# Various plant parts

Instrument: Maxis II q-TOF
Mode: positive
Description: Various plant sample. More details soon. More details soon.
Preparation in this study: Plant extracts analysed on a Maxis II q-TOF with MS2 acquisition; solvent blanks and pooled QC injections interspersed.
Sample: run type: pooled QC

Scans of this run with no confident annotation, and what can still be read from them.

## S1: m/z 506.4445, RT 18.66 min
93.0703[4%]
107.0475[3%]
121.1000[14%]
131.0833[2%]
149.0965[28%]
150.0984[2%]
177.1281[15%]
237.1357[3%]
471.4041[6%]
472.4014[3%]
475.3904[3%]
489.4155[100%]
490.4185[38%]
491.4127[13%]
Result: Precursor loses NH3 to 489.4155. Tentative formulas, best first: C28H60NO6+ 0.66. Top candidate: [M+NH4]+ of C28H56O6. Assuming C28H60NO6+: main product ions: 489.4155 C28H57O6+, 471.4041 C28H55O5+, 177.1281 C12H17O+, 149.0965 C10H13O+, 121.1000 C9H13+, 93.0703 C7H9+. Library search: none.

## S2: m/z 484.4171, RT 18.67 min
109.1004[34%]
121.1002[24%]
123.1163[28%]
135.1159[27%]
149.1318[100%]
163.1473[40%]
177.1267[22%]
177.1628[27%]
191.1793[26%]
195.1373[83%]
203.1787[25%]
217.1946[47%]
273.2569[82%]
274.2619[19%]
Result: Best ion formula, uncertain: C32H54NO2+.
Peak assignments: m/z 273.2569 C20H33+; m/z 217.1946 C16H25+; m/z 203.1787 C15H23+; m/z 195.1373 C12H19O2+; m/z 191.1793 C14H23+; m/z 177.1628 C13H21+; m/z 177.1267 C12H17O+; m/z 163.1473 C12H19+; m/z 149.1318 C11H17+; m/z 135.1159 C10H15+; m/z 123.1163 C9H15+; m/z 121.1002 C9H13+; m/z 109.1004 C8H13+

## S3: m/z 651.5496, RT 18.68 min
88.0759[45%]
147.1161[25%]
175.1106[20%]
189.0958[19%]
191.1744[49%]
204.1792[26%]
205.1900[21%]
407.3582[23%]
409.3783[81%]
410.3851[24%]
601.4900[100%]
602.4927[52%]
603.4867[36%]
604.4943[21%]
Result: Fragments with one fitting formula: 88.0759 C4H10NO+. Formula: undetermined. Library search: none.

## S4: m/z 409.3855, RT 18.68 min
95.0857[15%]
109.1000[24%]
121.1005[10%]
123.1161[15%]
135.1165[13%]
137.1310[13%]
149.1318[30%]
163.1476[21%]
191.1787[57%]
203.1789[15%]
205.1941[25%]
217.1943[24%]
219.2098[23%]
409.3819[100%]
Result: Best ion formula, uncertain: C30H49+. A better scan would help confirm this.
Peak assignments: m/z 409.3819 precursor; m/z 219.2098 C16H27+; m/z 217.1943 C16H25+; m/z 205.1941 C15H25+; m/z 203.1789 C15H23+; m/z 191.1787 C14H23+; m/z 163.1476 C12H19+; m/z 149.1318 C11H17+; m/z 137.1310 C10H17+; m/z 135.1165 C10H15+; m/z 123.1161 C9H15+; m/z 121.1005 C9H13+; m/z 109.1000 C8H13+; m/z 95.0857 C7H11+

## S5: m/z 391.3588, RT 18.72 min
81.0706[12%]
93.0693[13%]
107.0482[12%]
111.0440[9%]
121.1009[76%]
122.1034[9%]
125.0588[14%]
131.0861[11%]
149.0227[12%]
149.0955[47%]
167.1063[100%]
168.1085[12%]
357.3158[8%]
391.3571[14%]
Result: Tentative formulas, best first: C26H47O2+ 0.62. Assuming C26H47O2+: assigned ions: 357.3158 C25H41O+, 167.1063 C10H15O2+, 149.0955 C10H13O+, 131.0861 C10H11+, 125.0588 C7H9O2+, 121.1009 C9H13+, 111.0440 C6H7O2+, 107.0482 C7H7O+, 93.0693 C7H9+, 81.0706 C6H9+. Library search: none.

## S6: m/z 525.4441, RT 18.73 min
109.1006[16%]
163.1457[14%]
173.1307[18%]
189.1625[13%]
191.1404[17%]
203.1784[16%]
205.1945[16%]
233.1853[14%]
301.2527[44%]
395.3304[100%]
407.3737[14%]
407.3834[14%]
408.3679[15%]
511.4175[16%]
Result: Tentative formulas, best first: C34H57N2O2+ 0.08. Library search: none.

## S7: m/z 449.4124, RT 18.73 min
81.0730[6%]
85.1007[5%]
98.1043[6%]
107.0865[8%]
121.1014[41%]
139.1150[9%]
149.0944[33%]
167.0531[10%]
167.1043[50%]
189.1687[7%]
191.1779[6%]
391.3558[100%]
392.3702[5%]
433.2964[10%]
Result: Fragments with one fitting formula: 121.1014 C9H13+, 107.0865 C8H11+, 85.1007 C6H13+. Formula: undetermined. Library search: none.

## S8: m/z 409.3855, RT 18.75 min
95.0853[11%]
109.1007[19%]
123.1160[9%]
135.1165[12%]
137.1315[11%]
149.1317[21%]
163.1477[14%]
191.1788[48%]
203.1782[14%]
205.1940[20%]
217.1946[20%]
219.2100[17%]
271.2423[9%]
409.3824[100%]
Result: Best ion formula, uncertain: C30H49+. A better scan would help confirm this.
Peak assignments: m/z 409.3824 precursor; m/z 271.2423 C20H31+; m/z 219.2100 C16H27+; m/z 217.1946 C16H25+; m/z 205.1940 C15H25+; m/z 203.1782 C15H23+; m/z 191.1788 C14H23+; m/z 163.1477 C12H19+; m/z 149.1317 C11H17+; m/z 137.1315 C10H17+; m/z 135.1165 C10H15+; m/z 123.1160 C9H15+; m/z 109.1007 C8H13+; m/z 95.0853 C7H11+

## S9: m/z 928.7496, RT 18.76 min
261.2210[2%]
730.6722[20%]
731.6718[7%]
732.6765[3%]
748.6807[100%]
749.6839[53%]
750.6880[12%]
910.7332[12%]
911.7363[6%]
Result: Precursor loses H2O to 910.7332, C6H12O6 to 748.6807. Formula: undetermined. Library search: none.

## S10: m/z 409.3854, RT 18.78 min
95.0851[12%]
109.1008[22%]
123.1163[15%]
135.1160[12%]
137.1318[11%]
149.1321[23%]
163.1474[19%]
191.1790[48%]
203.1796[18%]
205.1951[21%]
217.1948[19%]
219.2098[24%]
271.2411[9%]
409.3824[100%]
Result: Best ion formula, uncertain: C30H49+. A better scan would help confirm this.
Peak assignments: m/z 409.3824 precursor; m/z 271.2411 C20H31+; m/z 219.2098 C16H27+; m/z 217.1948 C16H25+; m/z 205.1951 C15H25+; m/z 203.1796 C15H23+; m/z 191.1790 C14H23+; m/z 163.1474 C12H19+; m/z 149.1321 C11H17+; m/z 137.1318 C10H17+; m/z 135.1160 C10H15+; m/z 123.1163 C9H15+; m/z 109.1008 C8H13+; m/z 95.0851 C7H11+

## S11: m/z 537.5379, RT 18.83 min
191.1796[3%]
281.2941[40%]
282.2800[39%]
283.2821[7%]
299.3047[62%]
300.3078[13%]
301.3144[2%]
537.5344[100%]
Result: Tentatively N-[2-(hexadecanoylamino)ethyl]hexadecanamide, CCCCCCCCCCCCCCCC(=O)NCCNC(=O)CCCCCCCCCCCCCCC or a related isomer (C34H68N2O2, [M+H]+). Class: Fatty Acyls.
Peak assignments: m/z 537.5344 precursor; m/z 299.3047 C18H39N2O+; m/z 282.2800 C18H36NO+; m/z 281.2941 C18H37N2+; m/z 191.1796 C14H23+
Ranked candidates for C34H68N2O2 [M+H]+: N-[2-(hexadecanoylamino)ethyl]hexadecanamide, CCCCCCCCCCCCCCCC(=O)NCCNC(=O)CCCCCCCCCCCCCCC, p=66%; other, p=34%

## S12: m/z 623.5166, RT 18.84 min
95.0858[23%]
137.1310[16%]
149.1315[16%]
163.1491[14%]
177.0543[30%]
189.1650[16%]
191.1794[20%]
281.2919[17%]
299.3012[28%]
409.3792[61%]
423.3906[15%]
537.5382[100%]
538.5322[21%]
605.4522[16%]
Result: Best ion formula, uncertain: C40H67N2O3+. This ion alone may not settle the call.
Peak assignments: m/z 423.3906 C26H51N2O2+; m/z 281.2919 C18H37N2+; m/z 191.1794 C14H23+; m/z 189.1650 C14H21+; m/z 177.0543 C10H9O3+; m/z 163.1491 C12H19+; m/z 149.1315 C11H17+; m/z 137.1310 C10H17+; m/z 95.0858 C7H11+

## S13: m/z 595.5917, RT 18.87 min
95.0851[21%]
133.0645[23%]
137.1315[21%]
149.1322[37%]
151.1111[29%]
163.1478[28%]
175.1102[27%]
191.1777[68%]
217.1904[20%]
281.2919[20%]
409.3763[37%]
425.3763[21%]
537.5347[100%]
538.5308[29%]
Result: Tentative formulas, best first: C41H75N2+ 0.14. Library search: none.

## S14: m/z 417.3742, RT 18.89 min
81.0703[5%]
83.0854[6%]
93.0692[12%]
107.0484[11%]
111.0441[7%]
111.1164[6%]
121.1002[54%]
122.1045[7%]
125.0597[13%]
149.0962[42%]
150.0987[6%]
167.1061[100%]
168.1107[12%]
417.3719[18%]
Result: Best ion formula, uncertain: C28H49O2+.
Peak assignments: m/z 417.3719 precursor; m/z 167.1061 C10H15O2+; m/z 149.0962 C10H13O+; m/z 125.0597 C7H9O2+; m/z 121.1002 C9H13+; m/z 111.1164 C8H15+; m/z 111.0441 C6H7O2+; m/z 107.0484 C7H7O+; m/z 93.0692 C7H9+; m/z 83.0854 C6H11+; m/z 81.0703 C6H9+

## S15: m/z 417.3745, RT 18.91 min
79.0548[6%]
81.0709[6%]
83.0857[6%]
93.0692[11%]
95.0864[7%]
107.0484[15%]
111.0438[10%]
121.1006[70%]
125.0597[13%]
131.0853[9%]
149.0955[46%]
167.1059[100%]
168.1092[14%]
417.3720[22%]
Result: Best ion formula, uncertain: C28H49O2+.
Peak assignments: m/z 417.3720 precursor; m/z 167.1059 C10H15O2+; m/z 149.0955 C10H13O+; m/z 131.0853 C10H11+; m/z 125.0597 C7H9O2+; m/z 121.1006 C9H13+; m/z 111.0438 C6H7O2+; m/z 107.0484 C7H7O+; m/z 95.0864 C7H11+; m/z 93.0692 C7H9+; m/z 83.0857 C6H11+; m/z 81.0709 C6H9+; m/z 79.0548 C6H7+

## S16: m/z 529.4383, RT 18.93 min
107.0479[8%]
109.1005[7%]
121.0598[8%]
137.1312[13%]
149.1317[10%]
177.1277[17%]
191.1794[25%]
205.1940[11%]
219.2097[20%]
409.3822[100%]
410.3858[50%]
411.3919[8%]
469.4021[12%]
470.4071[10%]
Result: Tentative formulas, best first: C33H57N2O3+ 0.16. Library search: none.

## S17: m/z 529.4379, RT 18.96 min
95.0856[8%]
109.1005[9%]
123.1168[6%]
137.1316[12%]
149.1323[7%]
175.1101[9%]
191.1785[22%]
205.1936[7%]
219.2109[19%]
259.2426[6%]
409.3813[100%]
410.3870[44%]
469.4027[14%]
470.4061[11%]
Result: Tentative formulas, best first: C33H57N2O3+ 0.17; C30H61N2O3S+ 0.10. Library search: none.

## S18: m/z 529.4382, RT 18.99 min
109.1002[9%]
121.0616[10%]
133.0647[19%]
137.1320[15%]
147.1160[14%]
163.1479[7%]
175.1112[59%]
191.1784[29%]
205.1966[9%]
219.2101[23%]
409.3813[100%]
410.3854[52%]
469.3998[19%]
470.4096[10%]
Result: Tentative formulas, best first: C33H57N2O3+ 0.12. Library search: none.

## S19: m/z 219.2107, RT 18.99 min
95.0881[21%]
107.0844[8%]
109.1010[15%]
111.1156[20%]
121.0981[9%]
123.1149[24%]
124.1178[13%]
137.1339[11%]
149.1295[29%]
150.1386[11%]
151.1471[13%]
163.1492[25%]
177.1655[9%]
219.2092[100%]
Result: Composition C16H27+; not identified further.

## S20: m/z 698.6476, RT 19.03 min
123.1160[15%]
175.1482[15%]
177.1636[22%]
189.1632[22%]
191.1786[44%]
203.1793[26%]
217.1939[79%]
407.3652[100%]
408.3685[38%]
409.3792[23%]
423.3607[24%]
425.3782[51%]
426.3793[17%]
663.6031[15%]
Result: Ion C46H84NO3+, likely [M+NH4]+ of C46H80O3; structure open. Class: Prenol lipids.
Peak assignments: m/z 663.6031 C46H79O2+; m/z 425.3782 C30H49O+; m/z 409.3792 C30H49+; m/z 217.1939 C16H25+; m/z 203.1793 C15H23+; m/z 191.1786 C14H23+; m/z 189.1632 C14H21+; m/z 177.1636 C13H21+; m/z 175.1482 C13H19+; m/z 123.1160 C9H15+
Ranked candidates for C46H80O3 [M+NH4]+: C=C(C)C1CCC2(C)CCC3(C)C(CCC4C5(C)C(OC(=O)CCCCCCCCCCCCCCC)CC(O)C(C)(C)C5CCC43C)C12, p=8%; C=C(C)C1CCC2(C)C(OC(=O)CCCCCCCCCCCCCCC)CC3(C)C(CCC4C5(C)CCC(O)C(C)(C)C5CCC43C)C12, p=4%; other, p=88%

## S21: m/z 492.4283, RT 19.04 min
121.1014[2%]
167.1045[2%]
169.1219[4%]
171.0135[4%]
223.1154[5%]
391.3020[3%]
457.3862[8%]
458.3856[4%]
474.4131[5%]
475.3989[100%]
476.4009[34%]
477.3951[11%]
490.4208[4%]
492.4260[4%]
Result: Precursor loses NH3 to 475.3989. Tentative formulas, best first: C27H58NO6+ 0.50. Top candidate: [M+NH4]+ of C27H54O6. Assuming C27H58NO6+: fragments: 475.3989 C27H55O6+, 474.4131 C27H56NO5+, 457.3862 C27H53O5+, 223.1154 C9H19O6+, 169.1219 C10H17O2+. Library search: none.

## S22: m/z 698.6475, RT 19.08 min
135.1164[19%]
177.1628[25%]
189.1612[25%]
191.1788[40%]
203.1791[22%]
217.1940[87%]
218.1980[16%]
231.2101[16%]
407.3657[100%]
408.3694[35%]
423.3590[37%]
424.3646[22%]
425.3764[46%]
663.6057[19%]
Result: Ion C46H84NO3+, likely [M+NH4]+ of C46H80O3; structure open. Class: Prenol lipids.
Peak assignments: m/z 663.6057 C46H79O2+; m/z 425.3764 C30H49O+; m/z 231.2101 C17H27+; m/z 217.1940 C16H25+; m/z 203.1791 C15H23+; m/z 191.1788 C14H23+; m/z 189.1612 C14H21+; m/z 177.1628 C13H21+; m/z 135.1164 C10H15+
Ranked candidates for C46H80O3 [M+NH4]+: C=C(C)C1CCC2(C)CCC3(C)C(CCC4C5(C)C(OC(=O)CCCCCCCCCCCCCCC)CC(O)C(C)(C)C5CCC43C)C12, p=8%; C=C(C)C1CCC2(C)C(OC(=O)CCCCCCCCCCCCCCC)CC3(C)C(CCC4C5(C)CCC(O)C(C)(C)C5CCC43C)C12, p=4%; other, p=88%

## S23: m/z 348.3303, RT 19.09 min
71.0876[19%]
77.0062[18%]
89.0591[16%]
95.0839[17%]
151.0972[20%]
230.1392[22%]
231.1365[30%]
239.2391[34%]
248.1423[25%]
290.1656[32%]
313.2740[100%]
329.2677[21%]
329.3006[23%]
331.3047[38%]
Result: Precursor loses NH3 to 331.3047. Fragments with one fitting formula: 89.0591 C4H9O2+. Formula: undetermined. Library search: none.

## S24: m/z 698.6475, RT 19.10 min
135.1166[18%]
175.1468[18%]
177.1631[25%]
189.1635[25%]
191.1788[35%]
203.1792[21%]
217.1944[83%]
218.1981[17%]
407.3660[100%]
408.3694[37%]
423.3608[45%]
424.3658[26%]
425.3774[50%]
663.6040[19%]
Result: Ion C46H84NO3+, likely [M+NH4]+ of C46H80O3; structure open. Class: Prenol lipids.
Peak assignments: m/z 663.6040 C46H79O2+; m/z 425.3774 C30H49O+; m/z 217.1944 C16H25+; m/z 203.1792 C15H23+; m/z 191.1788 C14H23+; m/z 189.1635 C14H21+; m/z 177.1631 C13H21+; m/z 175.1468 C13H19+; m/z 135.1166 C10H15+
Ranked candidates for C46H80O3 [M+NH4]+: C=C(C)C1CCC2(C)CCC3(C)C(CCC4C5(C)C(OC(=O)CCCCCCCCCCCCCCC)CC(O)C(C)(C)C5CCC43C)C12, p=8%; C=C(C)C1CCC2(C)C(OC(=O)CCCCCCCCCCCCCCC)CC3(C)C(CCC4C5(C)CCC(O)C(C)(C)C5CCC43C)C12, p=4%; other, p=88%

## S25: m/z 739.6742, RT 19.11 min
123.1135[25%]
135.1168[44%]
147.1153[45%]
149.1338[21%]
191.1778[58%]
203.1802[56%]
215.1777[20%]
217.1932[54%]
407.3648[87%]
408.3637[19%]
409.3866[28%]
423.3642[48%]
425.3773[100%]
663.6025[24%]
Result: Best ion formula, uncertain: C48H87N2O3+. This ion alone may not settle the call.
Peak assignments: m/z 663.6025 C46H79O2+; m/z 423.3642 C30H47O+; m/z 409.3866 C30H49+; m/z 408.3637 C29H46N+; m/z 217.1932 C16H25+; m/z 215.1777 C16H23+; m/z 203.1802 C15H23+; m/z 191.1778 C14H23+; m/z 149.1338 C11H17+; m/z 147.1153 C11H15+; m/z 135.1168 C10H15+

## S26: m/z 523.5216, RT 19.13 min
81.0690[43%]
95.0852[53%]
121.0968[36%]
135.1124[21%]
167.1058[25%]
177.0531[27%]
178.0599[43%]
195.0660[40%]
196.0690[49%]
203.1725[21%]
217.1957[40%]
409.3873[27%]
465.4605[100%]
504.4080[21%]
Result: Best ion formula, uncertain: C33H67N2O2+. This ion alone may not settle the call.
Peak assignments: m/z 465.4605 C31H61O2+; m/z 217.1957 C16H25+; m/z 167.1058 C10H15O2+; m/z 135.1124 C5H15N2O2+; m/z 121.0968 C4H13N2O2+; m/z 95.0852 C7H11+; m/z 81.0690 C6H9+

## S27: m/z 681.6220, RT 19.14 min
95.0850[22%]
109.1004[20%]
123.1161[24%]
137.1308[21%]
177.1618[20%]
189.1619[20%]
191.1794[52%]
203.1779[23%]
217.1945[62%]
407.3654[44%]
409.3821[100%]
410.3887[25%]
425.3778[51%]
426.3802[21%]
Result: Ion C46H81O3+, likely [M+H]+ of C46H80O3; structure open.
Peak assignments: m/z 425.3778 C30H49O+; m/z 409.3821 C30H49+; m/z 407.3654 C30H47+; m/z 217.1945 C16H25+; m/z 203.1779 C15H23+; m/z 191.1794 C14H23+; m/z 189.1619 C14H21+; m/z 177.1618 C13H21+; m/z 137.1308 C10H17+; m/z 123.1161 C9H15+; m/z 109.1004 C8H13+; m/z 95.0850 C7H11+

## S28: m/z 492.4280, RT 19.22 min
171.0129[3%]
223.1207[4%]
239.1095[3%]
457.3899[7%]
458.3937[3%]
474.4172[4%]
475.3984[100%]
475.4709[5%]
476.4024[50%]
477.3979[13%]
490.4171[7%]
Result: Precursor loses NH3 to 475.3984. Tentative formulas, best first: C27H58NO6+ 0.62. Assuming C27H58NO6+: assigned ions: 475.3984 C27H55O6+, 474.4172 C27H56NO5+, 457.3899 C27H53O5+. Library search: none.

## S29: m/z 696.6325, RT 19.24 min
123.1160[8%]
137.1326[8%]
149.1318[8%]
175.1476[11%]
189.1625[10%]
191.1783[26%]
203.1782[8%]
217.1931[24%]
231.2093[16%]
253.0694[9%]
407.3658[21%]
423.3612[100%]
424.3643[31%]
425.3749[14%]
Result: Tentative formulas, best first: C46H82NO3+ 0.42. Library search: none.
